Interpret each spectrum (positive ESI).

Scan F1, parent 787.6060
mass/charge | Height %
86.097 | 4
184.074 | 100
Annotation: Composition C44H85NO8P+; not identified further. The selected precursor is its M+1 isotope peak. The spectrum may be mixed. Retention 899 s. Collision energy 27.5.

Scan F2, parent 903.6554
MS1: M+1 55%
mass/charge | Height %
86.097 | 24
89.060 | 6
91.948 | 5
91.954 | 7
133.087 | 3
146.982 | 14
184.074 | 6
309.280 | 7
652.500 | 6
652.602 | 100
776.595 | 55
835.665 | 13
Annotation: Fragments with one fitting formula: 89.060 C4H9O2+, 86.097 C5H12N+. Formula: undetermined. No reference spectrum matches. Retention 928 s. Collision energy 27.5.

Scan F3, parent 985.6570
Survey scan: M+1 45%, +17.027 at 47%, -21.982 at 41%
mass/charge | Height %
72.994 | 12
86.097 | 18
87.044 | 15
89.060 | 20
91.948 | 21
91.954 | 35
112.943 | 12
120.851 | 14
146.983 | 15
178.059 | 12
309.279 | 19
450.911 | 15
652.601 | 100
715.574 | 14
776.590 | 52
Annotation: Fragments with one fitting formula: 89.060 C4H9O2+, 87.044 C4H7O2+, 86.097 C5H12N+. Often a marker: 89.060 (polyethylene glycol unit), 86.097 (leucine or isoleucine immonium); isomers are possible. Formula: undetermined. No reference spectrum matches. Retention 885 s. Collision energy 27.5.

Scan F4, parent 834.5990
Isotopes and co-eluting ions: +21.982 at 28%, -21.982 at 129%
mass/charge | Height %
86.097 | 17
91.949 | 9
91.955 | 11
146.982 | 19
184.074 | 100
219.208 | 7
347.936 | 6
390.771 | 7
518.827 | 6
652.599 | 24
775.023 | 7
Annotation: Probably PC 40:6, C48H84NO8P, as [M+H]+. A better scan would help confirm this. Retention 885 s. Collision energy 27.5.
Peak formulas, by exact mass: 86.097 = C5H12N+; 184.074 = C5H15NO4P+

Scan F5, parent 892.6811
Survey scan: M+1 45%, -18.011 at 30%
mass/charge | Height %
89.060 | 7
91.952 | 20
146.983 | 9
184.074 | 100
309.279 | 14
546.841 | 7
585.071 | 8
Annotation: Probably PC 44:5, C52H94NO8P, as [M+H]+. Retention 931 s. Collision energy 27.5.
Peak formulas, by exact mass: 184.074 = C5H15NO4P+; 309.279 = C20H37O2+

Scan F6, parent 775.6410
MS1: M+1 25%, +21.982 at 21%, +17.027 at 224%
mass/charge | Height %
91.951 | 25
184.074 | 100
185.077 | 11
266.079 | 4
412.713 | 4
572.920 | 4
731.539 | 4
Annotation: [M+H]+ of PC O-36:1, C44H88NO7P. The selected precursor is its M+1 isotope peak. Retention 909 s. Collision energy 27.5.

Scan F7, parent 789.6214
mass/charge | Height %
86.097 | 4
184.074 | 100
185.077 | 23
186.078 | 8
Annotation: Probably PC 36:1, C44H86NO8P, as [M+H]+. The selected precursor is its M+1 isotope peak. The spectrum may be mixed. Retention 900 s. Collision energy 27.5.

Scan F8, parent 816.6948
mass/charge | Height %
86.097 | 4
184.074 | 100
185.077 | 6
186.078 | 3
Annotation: Tentatively the lipid SM 41:2;O2 (C46H91N2O6P, [M+NH4]+). This ion alone may not settle the call. The spectrum may be mixed. Retention 926 s. Collision energy 27.5.
Peak formulas, by exact mass: 184.074 = C5H15NO4P+

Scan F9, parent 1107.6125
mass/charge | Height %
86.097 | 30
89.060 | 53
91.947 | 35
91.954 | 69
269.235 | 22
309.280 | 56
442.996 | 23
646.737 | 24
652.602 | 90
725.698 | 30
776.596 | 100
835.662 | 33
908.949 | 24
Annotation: Fragments with one fitting formula: 89.060 C4H9O2+, 86.097 C5H12N+. Often a marker: 89.060 (polyethylene glycol unit), 86.097 (leucine or isoleucine immonium); isomers are possible. Formula: undetermined. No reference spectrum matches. Retention 888 s. Collision energy 27.5.

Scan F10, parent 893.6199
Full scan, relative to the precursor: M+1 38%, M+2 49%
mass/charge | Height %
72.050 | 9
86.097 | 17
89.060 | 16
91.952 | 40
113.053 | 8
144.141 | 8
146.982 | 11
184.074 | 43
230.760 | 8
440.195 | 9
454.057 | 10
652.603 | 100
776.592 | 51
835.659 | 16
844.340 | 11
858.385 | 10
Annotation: Fragments with one fitting formula: 89.060 C4H9O2+, 86.097 C5H12N+. Often a marker: 89.060 (polyethylene glycol unit); isomers are possible. Formula: undetermined. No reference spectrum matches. Retention 888 s. Collision energy 27.5.

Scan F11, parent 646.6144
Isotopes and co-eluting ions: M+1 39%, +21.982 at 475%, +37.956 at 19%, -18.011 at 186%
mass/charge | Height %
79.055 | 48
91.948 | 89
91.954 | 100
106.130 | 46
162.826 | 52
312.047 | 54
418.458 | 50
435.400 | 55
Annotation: Ion formula probably C42H80NO3+. This ion alone may not settle the call. Some main peaks are unassigned, so the spectrum may be mixed. Retention 918 s. Collision energy 27.5.

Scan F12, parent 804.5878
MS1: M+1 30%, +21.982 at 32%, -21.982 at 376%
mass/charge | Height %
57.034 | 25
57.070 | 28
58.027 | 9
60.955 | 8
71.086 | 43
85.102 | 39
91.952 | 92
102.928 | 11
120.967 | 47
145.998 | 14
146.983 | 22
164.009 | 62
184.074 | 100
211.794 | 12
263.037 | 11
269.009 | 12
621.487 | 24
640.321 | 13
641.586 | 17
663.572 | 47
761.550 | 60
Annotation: Ion formula probably C45H84NNaO7P+. Retention 903 s. Collision energy 27.5.
Peak formulas, by exact mass: 57.034 = C3H5O+; 57.070 = C4H9+; 71.086 = C5H11+; 85.102 = C6H13+; 145.998 = C2H6NNaO3P+; 146.983 = C2H5NaO4P+; 164.009 = C2H8NNaO4P+; 761.550 = C43H79NaO7P+ loss of C2H5N

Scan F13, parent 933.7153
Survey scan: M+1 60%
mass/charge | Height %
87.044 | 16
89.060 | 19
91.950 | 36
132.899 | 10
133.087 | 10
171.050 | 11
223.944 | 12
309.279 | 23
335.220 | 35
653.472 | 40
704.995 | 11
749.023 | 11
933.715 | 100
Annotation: Fragments with one fitting formula: 89.060 C4H9O2+, 87.044 C4H7O2+. Often a marker: 89.060 (polyethylene glycol unit); isomers are possible. Formula: undetermined. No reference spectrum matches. Retention 905 s. Collision energy 27.5.

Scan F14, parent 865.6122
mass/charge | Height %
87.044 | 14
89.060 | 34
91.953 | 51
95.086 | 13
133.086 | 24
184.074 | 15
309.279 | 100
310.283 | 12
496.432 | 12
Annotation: Fragments with one fitting formula: 95.086 C7H11+, 89.060 C4H9O2+, 87.044 C4H7O2+. Often a marker: 89.060 (polyethylene glycol unit); isomers are possible. Formula: undetermined. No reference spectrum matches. Retention 888 s. Collision energy 27.5.

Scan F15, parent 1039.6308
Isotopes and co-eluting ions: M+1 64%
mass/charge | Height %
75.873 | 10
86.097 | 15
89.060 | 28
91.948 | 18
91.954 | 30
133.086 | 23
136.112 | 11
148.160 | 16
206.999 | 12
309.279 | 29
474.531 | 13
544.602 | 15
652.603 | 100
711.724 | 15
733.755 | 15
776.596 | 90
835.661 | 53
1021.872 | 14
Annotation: Fragments with one fitting formula: 89.060 C4H9O2+, 86.097 C5H12N+. Often a marker: 89.060 (polyethylene glycol unit); isomers are possible. Formula: undetermined. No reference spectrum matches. Retention 931 s. Collision energy 27.5.

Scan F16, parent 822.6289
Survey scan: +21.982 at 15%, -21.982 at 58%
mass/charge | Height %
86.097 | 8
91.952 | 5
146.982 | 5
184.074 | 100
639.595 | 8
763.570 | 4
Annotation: Probably PC O-40:5, C48H88NO7P, as [M+H]+. Retention 887 s. Collision energy 27.5.
Peak formulas, by exact mass: 86.097 = C5H12N+; 184.074 = C5H15NO4P+

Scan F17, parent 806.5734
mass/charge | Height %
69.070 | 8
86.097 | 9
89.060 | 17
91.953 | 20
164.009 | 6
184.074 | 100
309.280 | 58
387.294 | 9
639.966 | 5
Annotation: Fragments with one fitting formula: 89.060 C4H9O2+, 86.097 C5H12N+, 69.070 C5H9+. Often a marker: 89.060 (polyethylene glycol unit); isomers are possible. Formula: undetermined. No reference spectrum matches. The spectrum may be mixed. Retention 920 s. Collision energy 27.5.

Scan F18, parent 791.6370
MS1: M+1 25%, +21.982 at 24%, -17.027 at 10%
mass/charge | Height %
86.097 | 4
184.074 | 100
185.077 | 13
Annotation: Composition C44H89NO8P+; not identified further. The selected precursor is its M+1 isotope peak. Retention 920 s. Collision energy 27.5.

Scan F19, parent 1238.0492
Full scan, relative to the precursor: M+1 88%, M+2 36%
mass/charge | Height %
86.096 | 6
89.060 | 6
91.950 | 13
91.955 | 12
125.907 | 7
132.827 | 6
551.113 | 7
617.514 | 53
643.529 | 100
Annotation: Fragments with one fitting formula: 89.060 C4H9O2+, 86.096 C5H12N+. Formula: undetermined. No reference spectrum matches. Retention 883 s. Collision energy 27.5.

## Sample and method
Sample origin: Mus musculus
Acquired on: Thermo Q Exactive Orbitrap
Sample metadata: medium: control diet; treatment: vehicle; material: blood plasma; sample source: Plasma; chromatography: Reversed phase; Thermo Acclaim C30 (150 x 2.1mm,3um); diet: ctrl
Project: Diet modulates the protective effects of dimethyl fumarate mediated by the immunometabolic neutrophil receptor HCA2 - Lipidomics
